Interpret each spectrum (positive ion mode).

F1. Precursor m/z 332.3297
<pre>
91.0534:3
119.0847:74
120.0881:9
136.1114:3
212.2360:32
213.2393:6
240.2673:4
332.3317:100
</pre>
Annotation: By mass alone: 119.0847 C9H11+. Formula candidates: C23H42N+ (score 0.89, explains 70%). It comes off at 548 s.

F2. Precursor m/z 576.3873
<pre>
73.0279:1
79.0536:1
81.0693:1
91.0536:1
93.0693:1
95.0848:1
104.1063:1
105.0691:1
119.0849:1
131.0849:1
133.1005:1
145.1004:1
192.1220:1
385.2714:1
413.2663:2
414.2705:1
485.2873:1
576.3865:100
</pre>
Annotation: Tentative composition C33H54NO7+. Confidence 0.70. It comes off at 548 s.

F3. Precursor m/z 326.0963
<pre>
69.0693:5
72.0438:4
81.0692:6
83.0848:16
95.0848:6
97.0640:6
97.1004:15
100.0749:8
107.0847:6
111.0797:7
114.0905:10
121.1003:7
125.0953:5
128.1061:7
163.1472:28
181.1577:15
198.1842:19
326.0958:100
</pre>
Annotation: By mass alone: 128.1061 C7H14NO+, 121.1003 C9H13+, 114.0905 C6H12NO+, 111.0797 C7H11O+, 107.0847 C8H11+, 100.0749 C5H10NO+, 97.1004 C7H13+, 83.0848 C6H11+. It comes off at 550 s.

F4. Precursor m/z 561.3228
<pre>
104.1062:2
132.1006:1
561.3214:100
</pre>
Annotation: Tentative composition C26H50NaO11+. This ion alone may not settle the call. It comes off at 551 s.

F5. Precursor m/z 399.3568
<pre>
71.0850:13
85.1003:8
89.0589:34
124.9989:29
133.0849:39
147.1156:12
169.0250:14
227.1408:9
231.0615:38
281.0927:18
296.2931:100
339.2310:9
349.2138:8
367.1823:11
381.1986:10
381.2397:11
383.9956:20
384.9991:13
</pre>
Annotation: Likely formula C23H46N2O3 ([M+H]+, ion C23H47N2O3+). Class: Carboxylic acids and derivatives. Confidence 0.90. It comes off at 553 s.
Candidates for C23H46N2O3 [M+H]+, with the chance of each: pendecamaine, CCCCCCCCCCCCCCCC(=O)NCCC[N+](C)(C)CC(=O)[O-] 49%; something else 51%

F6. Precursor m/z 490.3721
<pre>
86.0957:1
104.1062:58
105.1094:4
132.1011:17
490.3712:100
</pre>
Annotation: [M+H]+ of C26H51NO7; probably LDGCC 16:0, CCCCCCCCCCCCCCCC(=O)OCC(O)COC(OCC[N+](C)(C)C)C(=O)[O-] or a near isomer. Confidence 0.84. It comes off at 553 s.
Candidates for C26H51NO7 [M+H]+, with the chance of each: LDGCC 16:0, CCCCCCCCCCCCCCCC(=O)OCC(O)COC(OCC[N+](C)(C)C)C(=O)[O-] 84%; something else 16%

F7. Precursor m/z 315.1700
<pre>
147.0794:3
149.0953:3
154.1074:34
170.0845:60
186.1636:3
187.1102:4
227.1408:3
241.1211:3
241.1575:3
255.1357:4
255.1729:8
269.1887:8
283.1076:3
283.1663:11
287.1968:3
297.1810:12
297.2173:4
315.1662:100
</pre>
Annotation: Likely calcium adduct ion: CaC14H29NO4+. Confidence 0.52. It comes off at 559 s.

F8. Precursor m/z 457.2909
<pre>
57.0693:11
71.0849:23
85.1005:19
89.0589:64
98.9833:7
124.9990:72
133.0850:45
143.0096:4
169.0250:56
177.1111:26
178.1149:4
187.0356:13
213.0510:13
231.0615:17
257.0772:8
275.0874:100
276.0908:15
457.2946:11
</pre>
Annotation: [M+H]+ of C21H45O8P; a weak lead is CCCCCCCCCCCCCOCCOCCOCCOCCOP(=O)(O)O or something close to it. Class: Organic phosphoric acids and derivatives. Confidence 0.51. It comes off at 562 s.
Candidates for C21H45O8P [M+H]+, with the chance of each: CCCCCCCCCCCCCOCCOCCOCCOCCOP(=O)(O)O 32%; CC(C)CCCCCCCCCCOCCOCCOCCOCCOP(=O)(O)O (in silico) 3%; something else 65%

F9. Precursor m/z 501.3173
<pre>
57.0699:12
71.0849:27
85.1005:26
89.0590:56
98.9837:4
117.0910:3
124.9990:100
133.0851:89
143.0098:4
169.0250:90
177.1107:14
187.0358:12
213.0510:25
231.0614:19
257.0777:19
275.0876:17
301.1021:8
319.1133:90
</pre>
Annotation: By mass alone: 133.0851 C6H13O3+, 89.0590 C4H9O2+, 85.1005 C6H13+, 71.0849 C5H11+, 57.0699 C4H9+. Often a marker: 133.0851 (polyethylene glycol unit), 89.0590 (polyethylene glycol unit); isomers are possible. Formula candidates: C23H50O9P+ (score 0.28, explains 86%); C28H46NaO6+ (score 0.10, explains 84%). It comes off at 564 s.

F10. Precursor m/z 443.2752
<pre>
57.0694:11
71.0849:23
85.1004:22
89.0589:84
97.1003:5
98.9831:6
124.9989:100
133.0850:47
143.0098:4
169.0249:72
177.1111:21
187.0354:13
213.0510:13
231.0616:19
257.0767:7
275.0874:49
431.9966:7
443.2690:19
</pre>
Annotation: [M+H]+ of C20H43O8P; a weak lead is CCCCCCCCCCCCOCCOCCOCCOCCOP(=O)(O)O or something close to it. Class: Organic phosphoric acids and derivatives. Confidence 0.65. It comes off at 565 s.
Candidates for C20H43O8P [M+H]+, with the chance of each: CCCCCCCCCCCCOCCOCCOCCOCCOP(=O)(O)O 65%; something else 35%

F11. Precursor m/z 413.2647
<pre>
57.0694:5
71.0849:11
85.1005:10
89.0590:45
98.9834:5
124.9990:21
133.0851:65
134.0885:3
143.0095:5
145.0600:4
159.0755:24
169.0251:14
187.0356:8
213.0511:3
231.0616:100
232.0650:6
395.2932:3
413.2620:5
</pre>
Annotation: [M+H]+ of C19H41O7P; a weak lead is 2-[2-(2-tridecoxyethoxy)ethoxy]ethyl dihydrogen phosphate, CCCCCCCCCCCCCOCCOCCOCCOP(=O)(O)O or something close to it. Confidence 0.51. It comes off at 566 s.
Candidates for C19H41O7P [M+H]+, with the chance of each: 2-[2-(2-tridecoxyethoxy)ethoxy]ethyl dihydrogen phosphate, CCCCCCCCCCCCCOCCOCCOCCOP(=O)(O)O 37%; CC(C)CCCCCCCCCCOCCOCCOCCOP(=O)(O)O 23%; CCCCCCCCCCCCCOP(=O)(O)OCCOCCOCCO 3%; something else 37%

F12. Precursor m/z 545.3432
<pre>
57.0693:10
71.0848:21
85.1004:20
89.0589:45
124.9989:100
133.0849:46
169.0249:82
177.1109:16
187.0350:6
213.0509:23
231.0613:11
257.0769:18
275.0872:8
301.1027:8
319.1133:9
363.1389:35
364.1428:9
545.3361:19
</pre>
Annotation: Peaks explained: 363.1389 C12H28O10P+, 213.0509 C6H14O6P+, 169.0249 C4H10O5P+, 133.0849 C6H13O3+, 124.9989 C2H6O4P+, 89.0589 C4H9O2+. [M+H]+ of C25H53O10P; a weak lead is CCCCCCCCCCCCCOCCOCCOCCOCCOCCOCCOP(=O)(O)O or something close to it. Class: Organic phosphoric acids and derivatives. Confidence 0.51. It comes off at 568 s.
Candidates for C25H53O10P [M+H]+, with the chance of each: CCCCCCCCCCCCCOCCOCCOCCOCCOCCOCCOP(=O)(O)O 18%; CC(C)CCCCCCCCCCOCCOCCOCCOCCOCCOCCOP(=O)(O)O 8%; something else 74%

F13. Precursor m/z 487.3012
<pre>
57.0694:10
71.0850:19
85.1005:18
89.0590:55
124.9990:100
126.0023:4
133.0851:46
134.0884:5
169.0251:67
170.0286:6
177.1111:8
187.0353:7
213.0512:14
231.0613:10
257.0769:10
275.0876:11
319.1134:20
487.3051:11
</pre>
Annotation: [M+H]+ of C22H47O9P; a weak lead is CCCCCCCCCCCCOCCOCCOCCOCCOCCOP(=O)(O)O or something close to it. Class: Organic phosphoric acids and derivatives. Confidence 0.66. It comes off at 569 s.
Candidates for C22H47O9P [M+H]+, with the chance of each: CCCCCCCCCCCCOCCOCCOCCOCCOCCOP(=O)(O)O 66%; something else 34%

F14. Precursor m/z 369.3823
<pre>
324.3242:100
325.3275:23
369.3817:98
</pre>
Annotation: Neutral losses: C2H7N to 324.3242. [M+H]+ of C23H48N2O; probably Stearamidopropyl dimethylamine, CCCCCCCCCCCCCCCCCC(=O)NCCCN(C)C or a near isomer. Class: Fatty Acyls. Confidence 0.80. It comes off at 569 s.
Candidates for C23H48N2O [M+H]+, with the chance of each: Stearamidopropyl dimethylamine, CCCCCCCCCCCCCCCCCC(=O)NCCCN(C)C 80%; something else 20%

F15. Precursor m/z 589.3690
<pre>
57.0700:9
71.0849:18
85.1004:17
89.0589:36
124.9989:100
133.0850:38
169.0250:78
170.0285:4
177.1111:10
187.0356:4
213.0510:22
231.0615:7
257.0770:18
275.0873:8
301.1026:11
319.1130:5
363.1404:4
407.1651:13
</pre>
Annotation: Likely formula C27H57O11P ([M+H]+, ion C27H58O11P+). Class: Organic phosphoric acids and derivatives. Confidence 0.80. It comes off at 569 s.
Candidates for C27H57O11P [M+H]+, with the chance of each: CCCCCCCCCCCCCOCCOCCOCCOCCOCCOCCOCCOP(=O)(O)O (in silico) 6%; CC(C)CCCCCCCCCCOCCOCCOCCOCCOCCOCCOCCOP(=O)(O)O (in silico) 4%; something else 90%

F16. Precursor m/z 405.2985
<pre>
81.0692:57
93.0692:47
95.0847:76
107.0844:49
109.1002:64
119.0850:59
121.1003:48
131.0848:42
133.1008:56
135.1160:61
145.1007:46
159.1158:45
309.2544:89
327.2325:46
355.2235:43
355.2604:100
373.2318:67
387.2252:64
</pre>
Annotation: Likely formula C25H40O4 ([M+H]+, ion C25H41O4+). Confidence 0.84. It comes off at 571 s.
Candidates for C25H40O4 [M+H]+, with the chance of each: COC1CCC2(C)C(CCC3C2CC(=O)C2(C)C(C(C)CCC(=O)O)CCC32)C1 4%; methyl (3alpha)-3-hydroxy-12-oxocholan-24-oate, COC(=O)CCC(C)C1CCC2C3CCC4CC(O)CCC4(C)C3CC(=O)C12C 4%; COC(=O)C1=CCC2C3(C)CCC4C(C)(C)CCCC4(C)C3CC(O)C2(C)C1O 4%; CC(CCC(=O)O)C1CCC2C3CCC4CC(OC=O)CCC4(C)C3CCC12C 3%; something else 85%

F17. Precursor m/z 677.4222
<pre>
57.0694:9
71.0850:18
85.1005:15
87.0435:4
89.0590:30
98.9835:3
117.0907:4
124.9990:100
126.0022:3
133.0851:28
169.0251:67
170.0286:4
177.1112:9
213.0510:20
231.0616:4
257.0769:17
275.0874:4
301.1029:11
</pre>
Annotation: Fragments: 169.0251 C4H10O5P+, 124.9990 C2H6O4P+, 89.0590 C4H9O2+. [M+H]+ of C31H65O13P; a weak lead is CCCCCCCCCCCCCOCCOCCOCCOCCOCCOCCOCCOCCOCCOP(=O)(O)O or something close to it. Class: Organic phosphoric acids and derivatives. Confidence 0.66. It comes off at 573 s.
Candidates for C31H65O13P [M+H]+, with the chance of each: CCCCCCCCCCCCCOCCOCCOCCOCCOCCOCCOCCOCCOCCOP(=O)(O)O 66%; something else 34%

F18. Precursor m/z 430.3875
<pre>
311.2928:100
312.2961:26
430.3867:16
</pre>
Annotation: [M]+ of C25H52NO4; a weak lead is bis(2-hydroxyethyl)-methyl-(2-octadecanoyloxyethyl)azanium, CCCCCCCCCCCCCCCCCC(=O)OCC[N+](C)(CCO)CCO or something close to it. Confidence 0.62. It comes off at 574 s.
Candidates, with the chance of each: bis(2-hydroxyethyl)-methyl-(2-octadecanoyloxyethyl)azanium, CCCCCCCCCCCCCCCCCC(=O)OCC[N+](C)(CCO)CCO as [M]+ 62%; 2-(2-prop-2-enoxyethoxy)ethyl octadecanoate, C=CCOCCOCCOC(=O)CCCCCCCCCCCCCCCCC as [M+NH4]+ 4%; 2-[2-[2-(methylamino)ethoxy]ethoxy]ethyl octadecanoate, CCCCCCCCCCCCCCCCCC(=O)OCCOCCOCCNC as [M+H]+ 3%; something else 31%

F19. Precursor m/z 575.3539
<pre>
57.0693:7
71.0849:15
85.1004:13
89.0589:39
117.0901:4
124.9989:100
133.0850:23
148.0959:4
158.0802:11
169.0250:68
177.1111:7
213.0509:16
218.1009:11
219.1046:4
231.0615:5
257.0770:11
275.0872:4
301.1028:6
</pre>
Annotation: By mass alone: 158.0802 C7H12NO3+, 133.0850 C6H13O3+, 89.0589 C4H9O2+, 85.1004 C6H13+, 71.0849 C5H11+, 57.0693 C4H9+. Often a marker: 133.0850 (polyethylene glycol unit), 89.0589 (polyethylene glycol unit); isomers are possible. It comes off at 574 s.

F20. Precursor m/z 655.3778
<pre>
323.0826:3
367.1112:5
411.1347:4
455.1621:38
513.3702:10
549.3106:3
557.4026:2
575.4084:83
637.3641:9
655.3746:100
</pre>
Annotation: Neutral losses: H2O to 637.3641, HPO3 to 575.4084. It comes off at 580 s.

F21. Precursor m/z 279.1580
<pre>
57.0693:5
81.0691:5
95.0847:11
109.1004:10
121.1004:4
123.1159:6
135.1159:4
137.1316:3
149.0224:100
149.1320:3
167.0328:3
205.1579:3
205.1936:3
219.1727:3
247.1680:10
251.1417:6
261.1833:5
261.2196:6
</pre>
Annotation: Peaks explained: 149.0224 C8H5O3+, 123.1159 C9H15+, 109.1004 C8H13+, 95.0847 C7H11+, 81.0691 C6H9+, 57.0693 C4H9+. Likely formula C16H22O4 ([M+H]+, ion C16H23O4+). Class: Benzene and substituted derivatives. Confidence 1.00. It comes off at 582 s.
Candidates for C16H22O4 [M+H]+, with the chance of each: Dibutyl phthalate, CCCCOC(=O)c1ccccc1C(=O)OCCCC 30%; Diisobutyl phthalate, CC(C)COC(=O)c1ccccc1C(=O)OCC(C)C 7%; MEHP, CCCCC(CC)COC(=O)c1ccccc1C(=O)O 5%; Octyl hydrogen phthalate, CCCCCCCCOC(=O)c1ccccc1C(=O)O 4%; di-sec-butyl phthalate, CCC(C)OC(=O)c1ccccc1C(=O)OC(C)CC 3%; something else 51%

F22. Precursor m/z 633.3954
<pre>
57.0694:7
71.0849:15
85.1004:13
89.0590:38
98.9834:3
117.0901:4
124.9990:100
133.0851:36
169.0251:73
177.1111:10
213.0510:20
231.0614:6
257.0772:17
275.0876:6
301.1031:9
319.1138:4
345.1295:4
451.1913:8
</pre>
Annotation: By mass alone: 133.0851 C6H13O3+, 89.0590 C4H9O2+, 85.1004 C6H13+, 71.0849 C5H11+, 57.0694 C4H9+. Often a marker: 133.0851 (polyethylene glycol unit), 89.0590 (polyethylene glycol unit); isomers are possible. Formula candidates: C34H58NaO9+ (score 0.24, explains 92%). It comes off at 583 s.

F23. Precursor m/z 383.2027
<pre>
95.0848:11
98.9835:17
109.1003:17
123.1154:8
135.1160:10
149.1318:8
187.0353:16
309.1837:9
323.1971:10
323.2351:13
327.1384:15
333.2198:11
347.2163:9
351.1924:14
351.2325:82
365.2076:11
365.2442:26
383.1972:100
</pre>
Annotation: Neutral losses: C4H8 to 327.1384. By mass alone: 149.1318 C11H17+, 135.1160 C10H15+, 123.1154 C9H15+, 109.1003 C8H13+, 95.0848 C7H11+. It comes off at 583 s.

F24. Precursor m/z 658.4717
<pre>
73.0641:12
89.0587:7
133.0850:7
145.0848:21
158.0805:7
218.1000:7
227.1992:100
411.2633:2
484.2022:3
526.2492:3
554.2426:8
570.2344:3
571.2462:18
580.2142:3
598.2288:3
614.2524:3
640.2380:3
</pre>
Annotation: [M+NH4]+ of C32H64O12; probably CCCCCCCCCCCC(=O)OCCOCCOCCOCCOCCOCCOCCOCCOCCOCCO or a near isomer. Confidence 0.71. It comes off at 585 s.
Candidates for C32H64O12 [M+NH4]+, with the chance of each: CCCCCCCCCCCC(=O)OCCOCCOCCOCCOCCOCCOCCOCCOCCOCCO 71%; something else 29%

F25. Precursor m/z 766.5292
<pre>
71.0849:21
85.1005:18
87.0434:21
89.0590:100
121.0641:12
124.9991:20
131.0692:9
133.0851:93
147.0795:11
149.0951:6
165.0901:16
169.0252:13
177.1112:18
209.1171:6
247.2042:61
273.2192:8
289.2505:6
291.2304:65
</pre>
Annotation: Main product ions: 291.2304 C19H31O2+, 247.2042 C17H27O+, 133.0851 C6H13O3+, 89.0590 C4H9O2+, 87.0434 C4H7O2+, 71.0849 C5H11+. [M+NH4]+ of C39H72O13; a weak lead is CCCCCCCCCc1ccc(OCCOCCOCCOCCOCCOCCOCCOCCOCCOCCOCCOCCO)cc1 or something close to it. Confidence 0.52. It comes off at 589 s.
Candidates for C39H72O13 [M+NH4]+, with the chance of each: CCCCCCCCCc1ccc(OCCOCCOCCOCCOCCOCCOCCOCCOCCOCCOCCOCCO)cc1 33%; CCCCCCC(C)(C)c1ccc(OCCOCCOCCOCCOCCOCCOCCOCCOCCOCCOCCOCCO)cc1 4%; something else 63%

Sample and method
Source given for the study: environmental samples
Mass spectrometer: LTQ Orbitrap Elite
Material: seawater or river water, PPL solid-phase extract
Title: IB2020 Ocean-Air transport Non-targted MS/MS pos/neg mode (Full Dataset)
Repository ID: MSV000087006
